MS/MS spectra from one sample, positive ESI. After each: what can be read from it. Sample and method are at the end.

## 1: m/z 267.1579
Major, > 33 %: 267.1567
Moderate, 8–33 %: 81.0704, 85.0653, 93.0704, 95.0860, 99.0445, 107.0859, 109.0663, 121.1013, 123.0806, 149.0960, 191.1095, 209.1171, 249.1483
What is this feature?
Losses from the precursor: H2O to 249.1483. By mass alone: 107.0859 C8H11+, 99.0445 C5H7O2+, 95.0860 C7H11+, 85.0653 C5H9O+, 81.0704 C6H9+. Tentative formulas, best first: C15H23O4+ (90% of fragment height). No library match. Retention 3.8 min.

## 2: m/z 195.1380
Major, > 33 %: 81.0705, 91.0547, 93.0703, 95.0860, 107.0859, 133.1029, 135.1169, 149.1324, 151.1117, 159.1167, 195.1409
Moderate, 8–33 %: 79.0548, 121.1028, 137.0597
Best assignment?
Losses from the precursor: 2 H2O to 159.1167, CH2O2 to 149.1324, C2H4O2 to 135.1169. By mass alone: 135.1169 C10H15+, 107.0859 C8H11+, 95.0860 C7H11+, 93.0703 C7H9+, 81.0705 C6H9+. No formula scored well. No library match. Retention 3.8 min.

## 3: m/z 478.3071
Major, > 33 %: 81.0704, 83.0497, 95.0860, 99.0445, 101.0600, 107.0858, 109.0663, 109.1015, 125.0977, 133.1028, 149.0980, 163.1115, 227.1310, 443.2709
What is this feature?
Losses from the precursor: H2O + NH3 to 443.2709. By mass alone: 107.0858 C8H11+, 101.0600 C5H9O2+, 99.0445 C5H7O2+, 95.0860 C7H11+, 83.0497 C5H7O+. No formula scored well. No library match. Retention 3.9 min.

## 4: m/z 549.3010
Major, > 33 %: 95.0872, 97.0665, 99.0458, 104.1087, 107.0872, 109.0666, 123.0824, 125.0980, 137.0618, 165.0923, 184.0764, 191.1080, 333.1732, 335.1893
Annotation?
No formula scored well. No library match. Retention 4.0 min.

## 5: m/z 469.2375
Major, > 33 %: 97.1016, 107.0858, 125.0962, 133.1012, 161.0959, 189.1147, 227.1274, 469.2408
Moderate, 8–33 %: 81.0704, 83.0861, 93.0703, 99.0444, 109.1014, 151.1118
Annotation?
By mass alone: 107.0858 C8H11+, 97.1016 C7H13+, 93.0703 C7H9+, 83.0861 C6H11+, 81.0704 C6H9+. Tentative formulas, best first: C19H37N2O11+ (92% of fragment height). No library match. Retention 4.2 min.

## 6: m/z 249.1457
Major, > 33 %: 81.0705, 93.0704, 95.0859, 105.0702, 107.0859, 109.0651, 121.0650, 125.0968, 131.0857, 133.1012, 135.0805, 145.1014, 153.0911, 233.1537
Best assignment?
By mass alone: 109.0651 C7H9O+, 107.0859 C8H11+, 95.0859 C7H11+, 93.0704 C7H9+, 81.0705 C6H9+. Tentative formulas, best first: C13H22NaO3+ (81% of fragment height). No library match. Retention 4.2 min.

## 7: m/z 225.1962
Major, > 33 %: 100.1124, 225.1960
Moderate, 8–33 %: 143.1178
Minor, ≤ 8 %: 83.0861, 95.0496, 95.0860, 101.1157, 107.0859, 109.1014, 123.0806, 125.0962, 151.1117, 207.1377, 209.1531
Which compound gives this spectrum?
[M+H]+ of C13H24N2O, probably Dicyclohexylurea, O=C(NC1CCCCC1)NC1CCCCC1. Estimated probability 0.79. Retention 4.2 min.
Ranked candidates for C13H24N2O [M+H]+: Dicyclohexylurea, O=C(NC1CCCCC1)NC1CCCCC1: 0.79 | not listed: 0.21

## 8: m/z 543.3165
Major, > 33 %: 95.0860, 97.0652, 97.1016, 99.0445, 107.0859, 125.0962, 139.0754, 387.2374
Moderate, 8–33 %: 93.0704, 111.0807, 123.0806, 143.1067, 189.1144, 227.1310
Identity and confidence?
Best ion formula, uncertain: C28H47O10+. A better scan would help confirm this. Estimated probability 0.85. Retention 4.2 min.

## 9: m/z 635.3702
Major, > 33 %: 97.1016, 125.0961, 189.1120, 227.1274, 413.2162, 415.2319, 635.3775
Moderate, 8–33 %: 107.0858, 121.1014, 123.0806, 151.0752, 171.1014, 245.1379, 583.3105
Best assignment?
By mass alone: 107.0858 C8H11+, 97.1016 C7H13+. Tentative formulas, best first: C35H56O8P+ (96% of fragment height). Top candidate: [M+H]+ of C35H55O8P. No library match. Retention 4.4 min.

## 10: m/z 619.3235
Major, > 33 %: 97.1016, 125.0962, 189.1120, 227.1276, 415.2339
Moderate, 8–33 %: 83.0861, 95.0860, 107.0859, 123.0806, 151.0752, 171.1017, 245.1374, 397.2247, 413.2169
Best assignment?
Best ion formula, uncertain: C32H47N2O10+. The call may need more than this one scan. Estimated probability 0.58. Retention 4.4 min.
Ranked candidates for C16H23NO5 [2M+H]+: COC(=O)C1(C(O)C2C=CCCC2)NC(=O)C2CCOC21C: 0.27 | CN1C(=O)C(CCO)C2(C)OC(=O)C12C(O)C1C=CCCC1: 0.03 | not listed: 0.70

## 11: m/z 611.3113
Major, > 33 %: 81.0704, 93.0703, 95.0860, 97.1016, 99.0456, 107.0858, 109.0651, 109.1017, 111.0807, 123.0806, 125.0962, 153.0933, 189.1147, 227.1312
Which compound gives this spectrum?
By mass alone: 109.0651 C7H9O+, 107.0858 C8H11+, 95.0860 C7H11+, 93.0703 C7H9+, 81.0704 C6H9+. No formula scored well. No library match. Retention 4.4 min.

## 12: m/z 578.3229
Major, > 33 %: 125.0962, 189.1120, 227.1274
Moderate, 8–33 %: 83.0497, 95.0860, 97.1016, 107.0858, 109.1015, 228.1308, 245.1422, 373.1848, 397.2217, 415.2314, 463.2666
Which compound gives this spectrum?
By mass alone: 109.1015 C8H13+, 107.0858 C8H11+, 97.1016 C7H13+, 95.0860 C7H11+, 83.0497 C5H7O+. No formula scored well. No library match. Retention 4.5 min.

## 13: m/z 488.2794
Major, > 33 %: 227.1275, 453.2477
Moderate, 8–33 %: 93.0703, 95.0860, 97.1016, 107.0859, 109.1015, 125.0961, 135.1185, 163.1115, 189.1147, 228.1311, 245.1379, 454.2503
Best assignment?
By mass alone: 109.1015 C8H13+, 107.0859 C8H11+, 97.1016 C7H13+, 95.0860 C7H11+, 93.0703 C7H9+. No formula scored well. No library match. Retention 4.5 min.

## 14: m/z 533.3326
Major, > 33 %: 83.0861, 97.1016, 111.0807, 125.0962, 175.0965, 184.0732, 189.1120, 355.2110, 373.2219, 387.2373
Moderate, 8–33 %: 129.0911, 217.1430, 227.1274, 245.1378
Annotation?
By mass alone: 129.0911 C7H13O2+, 111.0807 C7H11O+, 97.1016 C7H13+, 83.0861 C6H11+. Tentative formulas, best first: C28H45N4O6+ (100% of fragment height). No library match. Retention 4.5 min.

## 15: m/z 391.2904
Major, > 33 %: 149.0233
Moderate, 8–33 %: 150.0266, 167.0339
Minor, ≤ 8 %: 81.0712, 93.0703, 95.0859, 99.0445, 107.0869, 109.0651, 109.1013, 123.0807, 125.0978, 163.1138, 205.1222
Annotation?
By mass alone: 99.0445 C5H7O2+, 93.0703 C7H9+. No formula scored well. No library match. Retention 4.6 min.

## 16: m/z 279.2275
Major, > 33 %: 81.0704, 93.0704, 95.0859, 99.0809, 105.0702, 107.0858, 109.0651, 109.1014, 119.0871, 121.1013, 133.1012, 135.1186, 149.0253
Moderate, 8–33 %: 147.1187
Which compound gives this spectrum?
Tentative formulas, best first: C13H31N2O4+ (74% of fragment height). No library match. Retention 4.7 min.

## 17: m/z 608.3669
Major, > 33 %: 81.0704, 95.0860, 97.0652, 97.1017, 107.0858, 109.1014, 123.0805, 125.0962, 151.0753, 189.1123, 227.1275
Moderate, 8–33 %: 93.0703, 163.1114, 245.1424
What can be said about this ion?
By mass alone: 107.0858 C8H11+, 97.1017 C7H13+, 97.0652 C6H9O+, 95.0860 C7H11+, 81.0704 C6H9+. No formula scored well. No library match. Retention 4.7 min.

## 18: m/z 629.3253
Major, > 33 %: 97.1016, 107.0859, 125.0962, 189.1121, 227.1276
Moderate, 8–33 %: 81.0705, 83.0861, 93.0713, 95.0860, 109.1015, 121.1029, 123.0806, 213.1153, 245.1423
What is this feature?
By mass alone: 109.1015 C8H13+, 107.0859 C8H11+, 97.1016 C7H13+, 95.0860 C7H11+, 83.0861 C6H11+. No formula scored well. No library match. Retention 4.8 min.

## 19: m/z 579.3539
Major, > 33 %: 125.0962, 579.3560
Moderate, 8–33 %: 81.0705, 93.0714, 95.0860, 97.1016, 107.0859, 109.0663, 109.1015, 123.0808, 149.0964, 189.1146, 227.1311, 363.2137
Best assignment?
By mass alone: 109.1015 C8H13+, 107.0859 C8H11+, 97.1016 C7H13+, 95.0860 C7H11+, 81.0705 C6H9+. No formula scored well. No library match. Retention 4.8 min.

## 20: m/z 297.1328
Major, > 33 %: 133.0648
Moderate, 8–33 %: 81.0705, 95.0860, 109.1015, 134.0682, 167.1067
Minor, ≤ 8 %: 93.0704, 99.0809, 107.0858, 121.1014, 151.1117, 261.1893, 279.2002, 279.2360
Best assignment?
Likely formula C15H20O6 ([M+H]+, ion C15H21O6+). Estimated probability 0.73. Retention 4.8 min.

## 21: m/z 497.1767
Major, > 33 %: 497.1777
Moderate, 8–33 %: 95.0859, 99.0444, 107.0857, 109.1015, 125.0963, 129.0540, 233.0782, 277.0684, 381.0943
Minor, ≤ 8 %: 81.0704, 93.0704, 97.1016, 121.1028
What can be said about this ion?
Best ion formula, uncertain: C25H30NaO9+. Another ion of the same compound would help confirm this. Estimated probability 0.57. Retention 4.8 min.

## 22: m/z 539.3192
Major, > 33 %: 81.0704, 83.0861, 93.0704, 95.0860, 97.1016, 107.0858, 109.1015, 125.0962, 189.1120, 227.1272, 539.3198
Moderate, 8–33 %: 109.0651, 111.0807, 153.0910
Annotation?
By mass alone: 109.1015 C8H13+, 107.0858 C8H11+, 97.1016 C7H13+, 95.0860 C7H11+, 93.0704 C7H9+. Tentative formulas, best first: C29H47O9+ (100% of fragment height). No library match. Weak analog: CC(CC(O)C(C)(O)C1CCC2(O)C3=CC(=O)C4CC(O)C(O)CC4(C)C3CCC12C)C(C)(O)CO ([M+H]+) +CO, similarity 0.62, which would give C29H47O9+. Retention 4.8 min.

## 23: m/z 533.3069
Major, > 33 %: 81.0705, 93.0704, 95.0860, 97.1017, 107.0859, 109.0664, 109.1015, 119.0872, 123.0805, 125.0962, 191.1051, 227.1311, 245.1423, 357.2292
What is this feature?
By mass alone: 109.1015 C8H13+, 107.0859 C8H11+, 97.1017 C7H13+, 95.0860 C7H11+, 81.0705 C6H9+. No formula scored well. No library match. Retention 4.9 min.

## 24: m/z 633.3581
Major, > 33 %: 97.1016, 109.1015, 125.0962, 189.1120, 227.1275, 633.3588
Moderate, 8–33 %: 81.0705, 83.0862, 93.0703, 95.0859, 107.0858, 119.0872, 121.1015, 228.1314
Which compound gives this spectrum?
By mass alone: 109.1015 C8H13+, 107.0858 C8H11+, 97.1016 C7H13+, 95.0859 C7H11+, 93.0703 C7H9+. No formula scored well. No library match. Retention 4.9 min.

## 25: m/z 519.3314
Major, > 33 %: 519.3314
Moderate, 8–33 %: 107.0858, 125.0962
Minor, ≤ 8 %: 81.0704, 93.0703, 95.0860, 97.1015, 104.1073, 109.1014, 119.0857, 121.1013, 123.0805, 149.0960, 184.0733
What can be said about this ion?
By mass alone: 109.1014 C8H13+, 107.0858 C8H11+, 95.0860 C7H11+, 93.0703 C7H9+, 81.0704 C6H9+. No formula scored well. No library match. Retention 5.0 min.

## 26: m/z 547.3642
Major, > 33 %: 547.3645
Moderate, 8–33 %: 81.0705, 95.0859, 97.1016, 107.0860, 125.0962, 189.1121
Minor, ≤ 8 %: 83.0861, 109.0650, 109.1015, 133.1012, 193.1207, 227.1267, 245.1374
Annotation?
By mass alone: 109.1015 C8H13+, 107.0860 C8H11+, 97.1016 C7H13+, 95.0859 C7H11+, 81.0705 C6H9+. No formula scored well. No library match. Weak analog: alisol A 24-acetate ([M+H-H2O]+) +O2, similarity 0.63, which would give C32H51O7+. Retention 5.0 min.

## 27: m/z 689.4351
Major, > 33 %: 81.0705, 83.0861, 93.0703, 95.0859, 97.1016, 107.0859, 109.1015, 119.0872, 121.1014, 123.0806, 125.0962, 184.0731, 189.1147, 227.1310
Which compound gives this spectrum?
By mass alone: 109.1015 C8H13+, 107.0859 C8H11+, 97.1016 C7H13+, 95.0859 C7H11+, 81.0705 C6H9+. No formula scored well. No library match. Retention 5.1 min.

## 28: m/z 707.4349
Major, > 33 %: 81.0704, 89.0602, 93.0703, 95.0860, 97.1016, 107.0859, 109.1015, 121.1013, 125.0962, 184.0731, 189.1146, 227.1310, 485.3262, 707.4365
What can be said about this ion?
By mass alone: 109.1015 C8H13+, 107.0859 C8H11+, 97.1016 C7H13+, 95.0860 C7H11+, 89.0602 C4H9O2+. No formula scored well. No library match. Retention 5.2 min.

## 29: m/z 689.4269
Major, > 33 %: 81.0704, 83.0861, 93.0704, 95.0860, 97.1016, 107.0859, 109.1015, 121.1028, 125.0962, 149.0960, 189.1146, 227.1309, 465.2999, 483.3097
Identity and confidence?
By mass alone: 109.1015 C8H13+, 107.0859 C8H11+, 95.0860 C7H11+, 83.0861 C6H11+, 81.0704 C6H9+. No formula scored well. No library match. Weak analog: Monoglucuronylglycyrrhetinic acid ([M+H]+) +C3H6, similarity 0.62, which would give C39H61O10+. Retention 5.2 min.

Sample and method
Species named by the depositors: Bike
Mass spectrometer: Q Exactive
Preparation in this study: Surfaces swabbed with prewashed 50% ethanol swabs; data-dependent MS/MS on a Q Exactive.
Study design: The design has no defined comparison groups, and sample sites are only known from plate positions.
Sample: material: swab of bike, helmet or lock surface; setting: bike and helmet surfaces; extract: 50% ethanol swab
Data set: Wide MS Course Human Habitat Group 1
MassIVE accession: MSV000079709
